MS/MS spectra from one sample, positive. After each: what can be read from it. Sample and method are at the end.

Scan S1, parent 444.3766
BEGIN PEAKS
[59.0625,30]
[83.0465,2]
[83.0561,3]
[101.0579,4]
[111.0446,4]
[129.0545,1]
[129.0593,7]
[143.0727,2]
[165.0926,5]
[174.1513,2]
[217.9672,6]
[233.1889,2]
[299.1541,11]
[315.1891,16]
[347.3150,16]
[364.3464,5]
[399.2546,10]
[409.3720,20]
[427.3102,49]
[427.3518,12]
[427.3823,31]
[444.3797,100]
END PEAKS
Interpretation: Losses from the precursor: NH3 to 427.3518. Low-mass fragments fit 111.0446 C6H7O2+. Formula: undetermined. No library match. Elutes at 5.0 min.

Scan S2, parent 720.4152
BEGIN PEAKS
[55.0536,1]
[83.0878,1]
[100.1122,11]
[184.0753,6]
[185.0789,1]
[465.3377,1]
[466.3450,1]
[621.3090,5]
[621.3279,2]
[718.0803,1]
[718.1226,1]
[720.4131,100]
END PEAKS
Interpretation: Low-mass fragments fit 100.1122 C6H14N+, 55.0536 C4H7+. Formula: undetermined. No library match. Elutes at 5.0 min.

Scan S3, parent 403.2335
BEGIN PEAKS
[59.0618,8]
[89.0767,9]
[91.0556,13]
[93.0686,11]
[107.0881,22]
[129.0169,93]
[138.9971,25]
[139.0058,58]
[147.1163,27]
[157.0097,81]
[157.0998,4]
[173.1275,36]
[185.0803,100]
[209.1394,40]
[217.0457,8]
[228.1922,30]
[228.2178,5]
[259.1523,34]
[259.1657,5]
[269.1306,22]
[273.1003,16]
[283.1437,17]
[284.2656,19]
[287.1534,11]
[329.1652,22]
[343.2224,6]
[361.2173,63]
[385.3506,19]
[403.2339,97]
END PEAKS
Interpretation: [M+Na]+ of C24H32N2O2; probably COc1ccc(N2CCN(c3c(C)c(C)c4c(c3C)CC(C)(C)O4)CC2)cc1 or a near isomer. Elutes at 5.0 min.

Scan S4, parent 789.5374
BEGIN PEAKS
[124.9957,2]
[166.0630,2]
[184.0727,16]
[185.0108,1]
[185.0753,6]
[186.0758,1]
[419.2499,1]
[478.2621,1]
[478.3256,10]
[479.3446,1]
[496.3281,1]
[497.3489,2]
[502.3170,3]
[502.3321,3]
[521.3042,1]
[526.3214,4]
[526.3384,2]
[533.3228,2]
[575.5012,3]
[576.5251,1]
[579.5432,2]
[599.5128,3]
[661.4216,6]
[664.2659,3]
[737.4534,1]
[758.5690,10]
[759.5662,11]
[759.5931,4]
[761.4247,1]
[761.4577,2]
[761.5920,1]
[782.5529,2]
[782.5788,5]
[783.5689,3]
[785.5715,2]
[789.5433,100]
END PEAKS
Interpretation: Likely the lipid PS 35:3 (C41H74NO10P, [M+NH4]+). Elutes at 6.4 min.

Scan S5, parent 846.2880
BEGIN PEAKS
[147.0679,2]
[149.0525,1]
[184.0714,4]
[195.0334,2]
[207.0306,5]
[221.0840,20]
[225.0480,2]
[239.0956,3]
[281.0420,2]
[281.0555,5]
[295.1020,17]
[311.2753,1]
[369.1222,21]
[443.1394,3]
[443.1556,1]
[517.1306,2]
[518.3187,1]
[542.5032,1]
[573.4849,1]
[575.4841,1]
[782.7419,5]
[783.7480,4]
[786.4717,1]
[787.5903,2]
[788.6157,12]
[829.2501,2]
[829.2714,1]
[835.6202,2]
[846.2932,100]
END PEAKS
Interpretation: Reads as siloxane background ion. Elutes at 9.5 min.

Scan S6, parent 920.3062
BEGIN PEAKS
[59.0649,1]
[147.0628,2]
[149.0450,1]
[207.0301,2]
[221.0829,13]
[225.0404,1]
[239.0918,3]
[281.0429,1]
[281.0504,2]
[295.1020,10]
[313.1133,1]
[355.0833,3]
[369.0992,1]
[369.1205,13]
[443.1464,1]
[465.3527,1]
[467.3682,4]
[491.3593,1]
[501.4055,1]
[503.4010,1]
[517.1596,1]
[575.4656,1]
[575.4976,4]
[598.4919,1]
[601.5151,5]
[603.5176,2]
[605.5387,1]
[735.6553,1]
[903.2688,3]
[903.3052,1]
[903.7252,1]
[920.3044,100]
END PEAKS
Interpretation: Reads as siloxane background ion. Elutes at 9.7 min.

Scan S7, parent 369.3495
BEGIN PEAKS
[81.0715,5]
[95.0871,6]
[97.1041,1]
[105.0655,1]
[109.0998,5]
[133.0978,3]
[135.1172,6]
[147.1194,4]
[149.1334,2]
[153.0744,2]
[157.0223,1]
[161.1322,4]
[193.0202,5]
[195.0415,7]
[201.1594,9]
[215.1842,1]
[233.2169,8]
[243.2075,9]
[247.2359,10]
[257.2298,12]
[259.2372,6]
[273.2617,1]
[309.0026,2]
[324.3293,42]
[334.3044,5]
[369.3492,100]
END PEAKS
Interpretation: Best ion formula, uncertain: C27H45+. Possibly formed in the source. Elutes at 9.8 min.

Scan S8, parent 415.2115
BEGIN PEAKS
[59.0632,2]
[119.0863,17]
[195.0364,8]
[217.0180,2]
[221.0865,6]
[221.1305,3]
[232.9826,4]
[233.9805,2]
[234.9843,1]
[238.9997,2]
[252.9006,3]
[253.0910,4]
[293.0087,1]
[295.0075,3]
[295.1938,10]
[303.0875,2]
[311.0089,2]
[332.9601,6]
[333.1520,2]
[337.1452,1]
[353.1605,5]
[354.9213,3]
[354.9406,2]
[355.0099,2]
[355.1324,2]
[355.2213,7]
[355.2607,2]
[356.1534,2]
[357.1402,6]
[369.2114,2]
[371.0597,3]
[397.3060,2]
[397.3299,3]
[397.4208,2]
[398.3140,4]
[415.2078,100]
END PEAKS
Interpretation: Best ion formula, uncertain: C22H32NaO6+. A better scan would help confirm this. Elutes at 11.7 min.

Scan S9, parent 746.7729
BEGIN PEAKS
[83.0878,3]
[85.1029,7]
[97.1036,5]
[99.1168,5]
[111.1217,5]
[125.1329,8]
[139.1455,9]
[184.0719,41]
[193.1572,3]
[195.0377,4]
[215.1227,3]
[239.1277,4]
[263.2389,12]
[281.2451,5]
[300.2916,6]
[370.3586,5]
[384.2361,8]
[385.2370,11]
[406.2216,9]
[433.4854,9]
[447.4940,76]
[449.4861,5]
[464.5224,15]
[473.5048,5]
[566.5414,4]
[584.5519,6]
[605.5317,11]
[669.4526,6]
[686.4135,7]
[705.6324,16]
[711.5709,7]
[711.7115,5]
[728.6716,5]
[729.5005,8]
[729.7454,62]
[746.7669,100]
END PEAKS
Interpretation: Losses from the precursor: NH3 to 729.7454. Low-mass fragments fit 125.1329 C9H17+, 99.1168 C7H15+. Formula: undetermined. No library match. Elutes at 11.8 min.

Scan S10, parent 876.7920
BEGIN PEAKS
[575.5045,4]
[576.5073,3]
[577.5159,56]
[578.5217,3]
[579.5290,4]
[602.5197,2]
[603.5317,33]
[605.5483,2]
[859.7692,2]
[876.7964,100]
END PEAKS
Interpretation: Best ion formula, uncertain: C55H106NO6+. A better scan would help confirm this. Elutes at 12.6 min.
Peaks:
  876.7964 precursor
  859.7692 C55H103O6+ (loss of NH3)
  603.5317 C39H71O4+
  577.5159 C37H69O4+
  575.5045 C37H67O4+

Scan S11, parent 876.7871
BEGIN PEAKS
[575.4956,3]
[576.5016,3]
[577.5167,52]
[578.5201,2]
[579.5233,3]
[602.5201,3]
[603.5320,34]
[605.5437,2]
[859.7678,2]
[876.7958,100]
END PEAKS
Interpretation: Best ion formula, uncertain: C55H104NO6+. Elutes at 13.6 min.

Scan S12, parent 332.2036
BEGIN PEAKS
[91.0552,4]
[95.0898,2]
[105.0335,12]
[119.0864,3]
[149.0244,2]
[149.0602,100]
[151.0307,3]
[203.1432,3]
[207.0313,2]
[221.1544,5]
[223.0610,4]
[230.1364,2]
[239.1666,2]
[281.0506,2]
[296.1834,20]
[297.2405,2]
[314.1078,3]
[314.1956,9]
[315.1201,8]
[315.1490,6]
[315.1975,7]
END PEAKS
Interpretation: Losses from the precursor: 2 H2O to 296.1834. Ranked ion formulas (unconfirmed): C16H30NO6+, score 0.69. The first would be C16H29NO6 as [M+H]+. Under C16H30NO6+: peaks explained: 314.1956 C16H28NO5+, 296.1834 C16H26NO4+, 221.1544 C14H21O2+, 149.0602 C9H9O2+, 105.0335 C7H5O+. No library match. Elutes at 15.0 min.

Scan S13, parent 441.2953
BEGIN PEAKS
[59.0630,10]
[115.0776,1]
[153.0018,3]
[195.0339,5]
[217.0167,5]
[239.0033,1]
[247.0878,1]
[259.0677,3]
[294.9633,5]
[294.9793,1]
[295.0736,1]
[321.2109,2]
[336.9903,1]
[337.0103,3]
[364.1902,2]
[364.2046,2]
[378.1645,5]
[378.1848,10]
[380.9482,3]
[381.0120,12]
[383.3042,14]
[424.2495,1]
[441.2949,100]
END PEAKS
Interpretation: Best ion formula, uncertain: C26H42NaO4+. Another ion of the same compound would help confirm this. Elutes at 16.7 min.

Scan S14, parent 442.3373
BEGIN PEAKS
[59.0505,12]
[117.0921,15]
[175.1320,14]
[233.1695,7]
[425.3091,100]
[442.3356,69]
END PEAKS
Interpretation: [M+NH4]+ of C21H44O8; probably PPG (7), CC(O)COC(C)COC(C)COC(C)COC(C)COC(C)COC(C)CO or a near isomer. Class: Organooxygen compounds. Elutes at 19.1 min.
Structure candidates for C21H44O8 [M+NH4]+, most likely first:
  PPG (7), CC(O)COC(C)COC(C)COC(C)COC(C)COC(C)COC(C)CO: 21%
  CC(O)COCC(C)OCC(C)OCC(C)OCC(C)OCC(C)OCC(C)O: 7%
  OCCCOCCCOCCCOCCCOCCCOCCCOCCCO: 6%
  none of these: 66%
Peaks:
  442.3356 precursor
  425.3091 C21H45O8+ (loss of NH3)
  175.1320 C9H19O3+
  117.0921 C6H13O2+

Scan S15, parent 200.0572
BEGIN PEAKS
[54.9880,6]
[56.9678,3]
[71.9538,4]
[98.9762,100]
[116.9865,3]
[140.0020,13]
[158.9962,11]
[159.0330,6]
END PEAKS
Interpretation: Reads as calcium adduct ion (CaC7H14NO3+). Elutes at 19.5 min.

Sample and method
Source: Homo sapiens
Method: positive mode
Time: baseline
Material: serum
Treatment: before aromatase inhibitor therapy
Clinical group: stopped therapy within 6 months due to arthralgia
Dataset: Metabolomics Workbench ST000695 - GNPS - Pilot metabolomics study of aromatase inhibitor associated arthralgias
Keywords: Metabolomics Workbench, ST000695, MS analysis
